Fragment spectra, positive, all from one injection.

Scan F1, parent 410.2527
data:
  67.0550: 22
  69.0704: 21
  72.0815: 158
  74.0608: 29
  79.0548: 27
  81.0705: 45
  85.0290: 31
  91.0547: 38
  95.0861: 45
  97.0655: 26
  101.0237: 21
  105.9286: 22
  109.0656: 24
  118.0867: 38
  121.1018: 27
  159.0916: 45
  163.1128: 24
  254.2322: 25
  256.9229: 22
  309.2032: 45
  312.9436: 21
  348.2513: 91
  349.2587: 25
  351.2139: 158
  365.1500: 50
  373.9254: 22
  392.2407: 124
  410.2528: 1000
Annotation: Ion formula probably C20H37NNaO6+. A better scan would help confirm this. Retention 16.0 min.

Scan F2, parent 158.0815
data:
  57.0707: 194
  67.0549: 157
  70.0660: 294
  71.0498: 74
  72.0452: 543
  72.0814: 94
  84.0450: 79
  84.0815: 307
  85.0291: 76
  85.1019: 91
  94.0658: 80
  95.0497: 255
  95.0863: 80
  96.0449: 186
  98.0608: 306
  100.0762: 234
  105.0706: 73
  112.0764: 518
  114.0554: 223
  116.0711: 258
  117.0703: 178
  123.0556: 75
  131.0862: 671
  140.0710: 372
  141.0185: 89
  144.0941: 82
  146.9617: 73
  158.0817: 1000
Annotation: Ion C7H12NO3+, likely [M+H]+ of C7H11NO3; structure open. Retention 16.0 min.
Peaks:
57.0707 = C4H9+
67.0549 = C5H7+ (C2H5NO3 lost)
70.0660 = C4H8N+ (C3H4O3 lost)
71.0498 = C4H7O+ (C3H5NO2 lost)
72.0452 = C3H6NO+ (C4H6O2 lost)
72.0814 = C4H10N+ (C3H2O3 lost)
84.0450 = C4H6NO+ (C3H6O2 lost)
84.0815 = C5H10N+ (C2H2O3 lost)
85.0291 = C4H5O2+ (C3H7NO lost)
94.0658 = C6H8N+ (CH2O2 + H2O lost)
95.0497 = C6H7O+ (CH5NO2 lost)
96.0449 = C5H6NO+ (C2H6O2 lost)
98.0608 = C5H8NO+ (C2H4O2 lost)
100.0762 = C5H10NO+ (C2H2O2 lost)
112.0764 = C6H10NO+ (CH2O2 lost)
114.0554 = C5H8NO2+ (C2H4O lost)
116.0711 = C5H10NO2+ (C2H2O lost)
140.0710 = C7H10NO2+ (H2O lost)
158.0817 = precursor

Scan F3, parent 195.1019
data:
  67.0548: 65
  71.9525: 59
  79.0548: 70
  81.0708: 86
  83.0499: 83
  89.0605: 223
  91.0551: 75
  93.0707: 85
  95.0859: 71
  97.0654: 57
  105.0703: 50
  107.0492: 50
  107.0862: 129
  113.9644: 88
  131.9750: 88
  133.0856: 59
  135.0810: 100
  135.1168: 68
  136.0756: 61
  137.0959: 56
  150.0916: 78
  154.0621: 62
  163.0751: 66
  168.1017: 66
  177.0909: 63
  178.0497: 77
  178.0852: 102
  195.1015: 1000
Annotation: Ion C11H15O3+, likely [M+H]+ of C11H14O3; structure open. Retention 16.0 min.
Peaks:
67.0548 = C5H7+
79.0548 = C6H7+
81.0708 = C6H9+
83.0499 = C5H7O+
91.0551 = C7H7+
93.0707 = C7H9+
95.0859 = C7H11+
97.0654 = C6H9O+ (C5H6O2 lost)
105.0703 = C8H9+ (C3H6O3 lost)
107.0492 = C7H7O+ (C4H8O2 lost)
107.0862 = C8H11+ (C3H4O3 lost)
135.0810 = C9H11O+ (C2H4O2 lost)
137.0959 = C9H13O+ (C2H2O2 lost)
195.1015 = precursor

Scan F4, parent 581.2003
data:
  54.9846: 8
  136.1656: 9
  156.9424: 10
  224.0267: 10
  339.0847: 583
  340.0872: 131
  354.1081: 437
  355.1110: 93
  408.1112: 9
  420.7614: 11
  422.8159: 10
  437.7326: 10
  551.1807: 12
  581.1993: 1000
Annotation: Ion C29H34NaO11+, likely [M+Na]+ of C29H34O11; structure open. Retention 16.0 min.

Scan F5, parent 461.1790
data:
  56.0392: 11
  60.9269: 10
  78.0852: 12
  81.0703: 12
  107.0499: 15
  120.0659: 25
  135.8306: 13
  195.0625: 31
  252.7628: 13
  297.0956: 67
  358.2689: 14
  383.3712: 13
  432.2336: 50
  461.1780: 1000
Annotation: Ion formula probably C22H30NaO9+. A better scan would help confirm this. Retention 16.0 min.

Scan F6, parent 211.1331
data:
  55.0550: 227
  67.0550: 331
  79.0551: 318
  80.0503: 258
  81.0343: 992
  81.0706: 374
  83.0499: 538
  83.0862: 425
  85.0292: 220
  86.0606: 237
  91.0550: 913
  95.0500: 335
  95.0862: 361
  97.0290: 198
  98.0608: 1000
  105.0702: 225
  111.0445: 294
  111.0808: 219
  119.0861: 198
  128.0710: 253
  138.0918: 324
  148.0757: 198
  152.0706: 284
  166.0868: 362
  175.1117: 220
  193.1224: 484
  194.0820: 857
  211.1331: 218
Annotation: Precursor loses H2O to 193.1224, 2 H2O to 175.1117. Low-mass fragments fit 138.0918 C8H12NO+, 119.0861 C9H11+, 111.0808 C7H11O+, 111.0445 C6H7O2+, 105.0702 C8H9+, 97.0290 C5H5O2+, 95.0862 C7H11+, 95.0500 C6H7O+, 91.0550 C7H7+, 85.0292 C4H5O2+, 83.0862 C6H11+, 83.0499 C5H7O+, 81.0706 C6H9+, 81.0343 C5H5O+, 79.0551 C6H7+, 67.0550 C5H7+. Often a marker: 91.0550 (benzyl or tropylium); isomers are possible. Retention 16.1 min.

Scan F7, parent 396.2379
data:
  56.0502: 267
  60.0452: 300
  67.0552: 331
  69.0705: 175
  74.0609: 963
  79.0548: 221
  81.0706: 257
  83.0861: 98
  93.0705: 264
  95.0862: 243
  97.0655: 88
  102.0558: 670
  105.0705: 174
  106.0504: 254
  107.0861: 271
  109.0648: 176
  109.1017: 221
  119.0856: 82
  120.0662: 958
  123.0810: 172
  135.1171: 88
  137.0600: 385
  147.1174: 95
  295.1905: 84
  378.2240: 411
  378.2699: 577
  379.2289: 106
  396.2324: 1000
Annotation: Ranked ion formulas (unconfirmed): C21H34NO6+, score 0.82. Assuming C21H34NO6+: main product ions: 147.1174 C11H15+, 137.0600 C8H9O2+, 135.1171 C10H15+, 123.0810 C8H11O+, 120.0662 C4H10NO3+, 119.0856 C9H11+, 109.1017 C8H13+, 109.0648 C7H9O+, 107.0861 C8H11+, 106.0504 C3H8NO3+, 105.0705 C8H9+, 102.0558 C4H8NO2+, 97.0655 C6H9O+, 95.0862 C7H11+, 93.0705 C7H9+, 83.0861 C6H11+, 81.0706 C6H9+, 79.0548 C6H7+, 74.0609 C3H8NO+, 69.0705 C5H9+, 67.0552 C5H7+, 60.0452 C2H6NO+, 56.0502 C3H6N+. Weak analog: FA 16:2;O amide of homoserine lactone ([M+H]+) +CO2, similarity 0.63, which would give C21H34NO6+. Retention 16.1 min.

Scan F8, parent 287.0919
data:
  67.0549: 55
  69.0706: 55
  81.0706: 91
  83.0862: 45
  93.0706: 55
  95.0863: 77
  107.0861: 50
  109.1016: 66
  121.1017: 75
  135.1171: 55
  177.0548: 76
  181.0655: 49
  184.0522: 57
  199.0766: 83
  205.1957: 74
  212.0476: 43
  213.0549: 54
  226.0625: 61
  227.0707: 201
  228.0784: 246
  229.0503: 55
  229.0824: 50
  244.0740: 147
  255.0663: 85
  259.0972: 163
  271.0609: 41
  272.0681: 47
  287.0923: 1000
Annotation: Ion C16H15O5+, likely [M+H]+ of C16H14O5; structure open. Retention 16.1 min.
Peaks:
67.0549 = C5H7+
69.0706 = C5H9+
81.0706 = C6H9+
93.0706 = C7H9+
107.0861 = C8H11+
177.0548 = C10H9O3+
181.0655 = C13H9O+
184.0522 = C12H8O2+•
199.0766 = C13H11O2+ (C3H4O3 lost)
212.0476 = C13H8O3+•
213.0549 = C13H9O3+ (C3H6O2 lost)
227.0707 = C14H11O3+ (C2H4O2 lost)
228.0784 = C14H12O3+•
229.0503 = C13H9O4+ (C3H6O lost)
244.0740 = C14H12O4+•
255.0663 = C15H11O4+ (CH4O lost)
259.0972 = C15H15O4+ (CO lost)
271.0609 = C15H11O5+ (CH4 lost)
287.0923 = precursor

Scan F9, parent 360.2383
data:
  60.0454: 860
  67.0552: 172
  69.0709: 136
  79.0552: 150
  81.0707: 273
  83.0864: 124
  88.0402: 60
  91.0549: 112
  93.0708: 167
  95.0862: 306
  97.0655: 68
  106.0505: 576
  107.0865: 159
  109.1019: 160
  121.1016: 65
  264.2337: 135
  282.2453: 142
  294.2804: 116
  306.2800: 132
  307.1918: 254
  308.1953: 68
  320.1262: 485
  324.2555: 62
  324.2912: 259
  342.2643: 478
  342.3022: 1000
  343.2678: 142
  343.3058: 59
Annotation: Ion C18H34NO6+, likely [M+H]+ of C18H33NO6; structure open. Retention 16.1 min.
Peaks:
60.0454 = C2H6NO+
67.0552 = C5H7+
69.0709 = C5H9+
79.0552 = C6H7+
81.0707 = C6H9+
83.0864 = C6H11+
88.0402 = C3H6NO2+
91.0549 = C7H7+
93.0708 = C7H9+
95.0862 = C7H11+
97.0655 = C6H9O+
106.0505 = C3H8NO3+
107.0865 = C8H11+
109.1019 = C8H13+
121.1016 = C9H13+
264.2337 = C17H30NO+ (CH4O5 lost)
307.1918 = C18H27O4+ (2 H2O + NH3 lost)

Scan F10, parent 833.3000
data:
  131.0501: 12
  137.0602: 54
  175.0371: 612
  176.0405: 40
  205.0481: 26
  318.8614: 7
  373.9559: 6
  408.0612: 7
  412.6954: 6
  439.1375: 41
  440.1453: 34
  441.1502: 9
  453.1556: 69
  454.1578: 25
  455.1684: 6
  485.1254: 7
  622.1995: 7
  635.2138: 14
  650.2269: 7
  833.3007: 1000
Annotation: Ion C42H50NaO16+, likely [M+Na]+ of C42H50O16; structure open. Retention 16.1 min.
Peaks:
137.0602 = C8H9O2+
175.0371 = C8H8NaO3+
205.0481 = C9H10NaO4+
439.1375 = C22H24NaO8+
833.3007 = precursor
Possible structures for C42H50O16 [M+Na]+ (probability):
COc1cc(C(O)C(CO)Oc2c(OC)cc(C3OCC4C(c5cc(OC)c(OC(CO)C(O)c6ccc(O)c(OC)c6)c(OC)c5)OCC34)cc2OC)ccc1O 0.22
COc1cc(C(O)C(CO)Oc2ccc(C(O)C(CO)Oc3c(OC)cc(C4OCC5C(c6cc(OC)c(O)c(OC)c6)OCC45)cc3OC)cc2OC)ccc1O 0.06
COc1cc(C(O)C(CO)Oc2c(OC)cc(C(O)C(CO)Oc3c(OC)cc(C4Oc5c(OC)cc(C=CCO)cc5C4CO)cc3OC)cc2OC)ccc1O 0.05
COc1cc(C(O)C(CO)Oc2c(OC)cc(C3OCC4C(c5cc(OC)c(OC(CO)C(O)c6cccc(O)c6OC)c(OC)c5)OCC34)cc2OC)ccc1O 0.04
not listed 0.63

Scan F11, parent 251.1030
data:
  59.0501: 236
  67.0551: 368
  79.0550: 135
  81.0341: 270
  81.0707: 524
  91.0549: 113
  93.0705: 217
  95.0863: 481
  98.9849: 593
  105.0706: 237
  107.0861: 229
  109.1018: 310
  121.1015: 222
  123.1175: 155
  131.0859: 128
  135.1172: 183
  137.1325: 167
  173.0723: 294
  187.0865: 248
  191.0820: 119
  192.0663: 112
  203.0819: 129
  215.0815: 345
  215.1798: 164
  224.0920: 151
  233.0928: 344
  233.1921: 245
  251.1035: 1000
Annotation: The ion is C12H15N2O4+. Another ion of the same compound would help confirm this. Retention 16.1 min.
Peaks:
59.0501 = C3H7O+
67.0551 = C5H7+
79.0550 = C6H7+
81.0341 = C5H5O+
81.0707 = C6H9+
91.0549 = C7H7+
93.0705 = C7H9+
95.0863 = C7H11+
105.0706 = C8H9+
107.0861 = C8H11+
109.1018 = C8H13+
121.1015 = C9H13+
123.1175 = C9H15+
131.0859 = C10H11+
135.1172 = C10H15+
173.0723 = C10H9N2O+ (C2H6O3 lost)
191.0820 = C10H11N2O2+ (C2H4O2 lost)
192.0663 = C10H10NO3+ (C2H5NO lost)
203.0819 = C11H11N2O2+ (CH4O2 lost)
224.0920 = C11H14NO4+ (HCN lost)
233.0928 = C12H13N2O3+ (H2O lost)
251.1035 = precursor

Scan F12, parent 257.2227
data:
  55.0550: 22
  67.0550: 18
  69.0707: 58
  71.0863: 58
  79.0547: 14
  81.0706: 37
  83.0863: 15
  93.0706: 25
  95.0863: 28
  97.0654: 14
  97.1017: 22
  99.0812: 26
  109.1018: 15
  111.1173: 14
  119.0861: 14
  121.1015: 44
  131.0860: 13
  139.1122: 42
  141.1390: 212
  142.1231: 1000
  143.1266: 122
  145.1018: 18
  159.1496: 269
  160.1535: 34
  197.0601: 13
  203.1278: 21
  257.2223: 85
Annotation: Ion C14H29N2O2+, likely [M+H]+ of C14H28N2O2; structure open. Retention 16.1 min.
Peaks:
69.0707 = C5H9+
71.0863 = C5H11+
121.1015 = C9H13+
139.1122 = C9H15O+
141.1390 = C8H17N2+
142.1231 = C8H16NO+
159.1496 = C8H19N2O+ (C6H10O lost)
257.2223 = precursor
Possible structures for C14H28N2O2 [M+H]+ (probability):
N-[2-(hexanoylamino)ethyl]hexanamide, CCCCCC(=O)NCCNC(=O)CCCCC 0.41
not listed 0.59

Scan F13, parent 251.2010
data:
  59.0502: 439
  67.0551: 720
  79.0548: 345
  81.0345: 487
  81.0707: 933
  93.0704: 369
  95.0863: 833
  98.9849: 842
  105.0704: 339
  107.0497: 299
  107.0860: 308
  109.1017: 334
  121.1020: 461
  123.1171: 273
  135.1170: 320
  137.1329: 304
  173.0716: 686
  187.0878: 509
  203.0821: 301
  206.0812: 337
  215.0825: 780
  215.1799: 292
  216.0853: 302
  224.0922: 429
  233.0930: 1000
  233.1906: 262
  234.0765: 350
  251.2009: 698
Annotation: The ion is C16H27O2+. Retention 16.1 min.
Peaks:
59.0502 = C3H7O+
67.0551 = C5H7+
79.0548 = C6H7+
81.0345 = C5H5O+
81.0707 = C6H9+
93.0704 = C7H9+
95.0863 = C7H11+
105.0704 = C8H9+
107.0497 = C7H7O+
107.0860 = C8H11+
109.1017 = C8H13+
121.1020 = C9H13+
123.1171 = C9H15+
135.1170 = C10H15+
137.1329 = C10H17+
215.1799 = C16H23+ (2 H2O lost)
233.1906 = C16H25O+ (H2O lost)
251.2009 = precursor

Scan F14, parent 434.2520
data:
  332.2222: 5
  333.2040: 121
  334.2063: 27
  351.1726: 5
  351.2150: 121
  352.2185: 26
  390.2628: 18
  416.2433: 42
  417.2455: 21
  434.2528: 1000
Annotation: Ion C22H37NNaO6+, likely [M+Na]+ of C22H37NO6; structure open. Retention 16.1 min.

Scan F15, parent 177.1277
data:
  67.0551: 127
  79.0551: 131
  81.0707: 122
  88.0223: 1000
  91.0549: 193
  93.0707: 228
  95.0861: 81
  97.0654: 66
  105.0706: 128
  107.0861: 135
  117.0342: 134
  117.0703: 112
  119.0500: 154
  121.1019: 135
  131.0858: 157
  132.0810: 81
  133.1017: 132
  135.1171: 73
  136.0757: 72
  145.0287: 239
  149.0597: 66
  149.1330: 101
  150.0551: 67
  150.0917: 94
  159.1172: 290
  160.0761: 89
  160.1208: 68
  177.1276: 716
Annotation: The ion is C12H17O+. Retention 16.1 min.
Peaks:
67.0551 = C5H7+
79.0551 = C6H7+ (C6H10O lost)
81.0707 = C6H9+ (C6H8O lost)
91.0549 = C7H7+ (C5H10O lost)
93.0707 = C7H9+ (C5H8O lost)
95.0861 = C7H11+ (C5H6O lost)
97.0654 = C6H9O+ (C6H8 lost)
105.0706 = C8H9+ (C4H8O lost)
107.0861 = C8H11+ (C4H6O lost)
117.0703 = C9H9+ (C3H8O lost)
119.0500 = C8H7O+ (C4H10 lost)
121.1019 = C9H13+ (C3H4O lost)
131.0858 = C10H11+ (C2H6O lost)
133.1017 = C10H13+ (C2H4O lost)
135.1171 = C10H15+ (C2H2O lost)
149.1330 = C11H17+ (CO lost)
159.1172 = C12H15+ (H2O lost)
177.1276 = precursor

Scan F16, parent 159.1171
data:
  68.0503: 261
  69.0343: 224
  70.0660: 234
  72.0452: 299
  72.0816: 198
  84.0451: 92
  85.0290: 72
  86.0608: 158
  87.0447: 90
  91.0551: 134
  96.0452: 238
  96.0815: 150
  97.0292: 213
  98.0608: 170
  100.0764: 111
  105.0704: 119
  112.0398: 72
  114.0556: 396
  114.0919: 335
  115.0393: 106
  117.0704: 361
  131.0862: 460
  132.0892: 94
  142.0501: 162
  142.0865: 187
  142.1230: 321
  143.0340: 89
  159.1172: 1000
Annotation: Precursor loses C2H4 to 131.0862, C3H6 to 117.0704, C5H8 to 91.0551. Low-mass fragments fit 131.0862 C10H11+, 117.0704 C9H9+, 105.0704 C8H9+, 91.0551 C7H7+. Often a marker: 91.0551 (benzyl or tropylium); isomers are possible. Retention 16.1 min.

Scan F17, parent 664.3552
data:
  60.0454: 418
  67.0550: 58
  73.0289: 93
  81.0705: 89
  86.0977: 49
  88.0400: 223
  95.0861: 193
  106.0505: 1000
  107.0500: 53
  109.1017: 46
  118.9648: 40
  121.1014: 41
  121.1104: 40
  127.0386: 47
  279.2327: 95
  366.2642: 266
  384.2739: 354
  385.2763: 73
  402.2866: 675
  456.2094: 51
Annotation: Low-mass fragments fit 107.0500 C7H7O+, 106.0505 C3H8NO3+, 95.0861 C7H11+, 88.0400 C3H6NO2+, 81.0705 C6H9+, 73.0289 C3H5O2+, 67.0550 C5H7+. Retention 16.1 min.

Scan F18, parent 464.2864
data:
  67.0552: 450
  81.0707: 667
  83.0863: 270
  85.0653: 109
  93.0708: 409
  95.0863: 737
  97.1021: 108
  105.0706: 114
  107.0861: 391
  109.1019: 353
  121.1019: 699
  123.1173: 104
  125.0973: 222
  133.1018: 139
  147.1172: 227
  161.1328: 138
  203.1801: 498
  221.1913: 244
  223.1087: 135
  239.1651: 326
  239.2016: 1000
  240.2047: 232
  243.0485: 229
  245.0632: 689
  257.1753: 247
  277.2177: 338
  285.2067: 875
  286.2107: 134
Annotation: Ion C22H42NO9+, likely [M+NH4]+ of C22H38O9; structure open. Another ion of the same compound would help confirm this. Retention 16.1 min.
Peaks:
67.0552 = C5H7+
81.0707 = C6H9+
83.0863 = C6H11+
85.0653 = C5H9O+
93.0708 = C7H9+
95.0863 = C7H11+
97.1021 = C7H13+
105.0706 = C8H9+
107.0861 = C8H11+
109.1019 = C8H13+
121.1019 = C9H13+
123.1173 = C9H15+
125.0973 = C8H13O+
133.1018 = C10H13+
147.1172 = C11H15+
161.1328 = C12H17+
203.1801 = C15H23+
221.1913 = C15H25O+
239.1651 = C14H23O3+
239.2016 = C15H27O2+
257.1753 = C14H25O4+
285.2067 = C16H29O4+

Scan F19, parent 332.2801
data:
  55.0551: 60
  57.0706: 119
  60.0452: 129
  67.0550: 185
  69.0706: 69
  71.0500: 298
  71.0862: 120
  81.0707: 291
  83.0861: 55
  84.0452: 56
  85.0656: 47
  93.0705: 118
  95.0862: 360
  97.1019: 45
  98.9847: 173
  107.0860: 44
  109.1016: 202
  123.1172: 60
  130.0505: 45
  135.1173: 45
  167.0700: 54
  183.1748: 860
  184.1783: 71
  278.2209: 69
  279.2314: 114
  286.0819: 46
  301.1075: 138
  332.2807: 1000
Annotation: Ion formula probably C18H38NO4+. Retention 16.1 min.
Peaks:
55.0551 = C4H7+
57.0706 = C4H9+
67.0550 = C5H7+
69.0706 = C5H9+
71.0500 = C4H7O+
71.0862 = C5H11+
81.0707 = C6H9+
83.0861 = C6H11+
85.0656 = C5H9O+
93.0705 = C7H9+
95.0862 = C7H11+
97.1019 = C7H13+
107.0860 = C8H11+
109.1016 = C8H13+
123.1172 = C9H15+
135.1173 = C10H15+
183.1748 = C12H23O+
332.2807 = precursor

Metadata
Sample origin: Cyrtopodium glutiniferum
MS platform: Q Exactive Plus
Preparation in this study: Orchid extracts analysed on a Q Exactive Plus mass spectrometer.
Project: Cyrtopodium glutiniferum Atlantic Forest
